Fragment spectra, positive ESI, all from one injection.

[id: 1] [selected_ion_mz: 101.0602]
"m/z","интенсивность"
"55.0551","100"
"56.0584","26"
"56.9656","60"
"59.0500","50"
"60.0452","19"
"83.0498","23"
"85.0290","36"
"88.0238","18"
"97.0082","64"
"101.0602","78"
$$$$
Likely formula C5H8O2 ([M+H]+, ion C5H9O2+). Retention 164 s. Energy setting: 40.

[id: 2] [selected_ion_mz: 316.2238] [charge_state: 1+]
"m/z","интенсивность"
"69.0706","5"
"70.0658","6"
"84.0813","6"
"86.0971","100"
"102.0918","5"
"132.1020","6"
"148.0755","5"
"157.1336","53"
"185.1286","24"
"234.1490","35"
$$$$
[M+H]+ of C15H29N3O4; a weak lead is Ala-Leu-Ile, CCC(C)C(NC(=O)C(CC(C)C)NC(=O)C(C)N)C(=O)O or something close to it. Retention 167 s. Energy setting: 40.
Peaks:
69.0706 C5H9+
70.0658 C4H8N+
84.0813 C5H10N+
86.0971 C5H12N+
102.0918 C5H12NO+
132.1020 C6H14NO2+
148.0755 C9H10NO+
157.1336 C8H17N2O+
185.1286 C9H17N2O2+
234.1490 C14H20NO2+ (loss of CH10N2O2)

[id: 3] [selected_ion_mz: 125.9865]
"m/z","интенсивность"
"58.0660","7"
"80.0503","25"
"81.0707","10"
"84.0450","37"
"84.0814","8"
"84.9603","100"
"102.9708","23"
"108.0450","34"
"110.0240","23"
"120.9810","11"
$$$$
Probably not a sample metabolite as such: calcium adduct ion, CaC3H4NO2+. Retention 166 s. Energy setting: 40.

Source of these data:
Species: Mus musculus
MS platform: ABI Sciex 5600 TripleTOF
Sample metadata: treatment: ovariectomy plus saline injection; material: Feces; chromatography: Reversed phase; ACQUITY UPLC BEH C18 (100 x 2.1mm,1.7um)
Dataset: Irisin promotes bone tissue repair and intestinal protection in osteoporotic mice
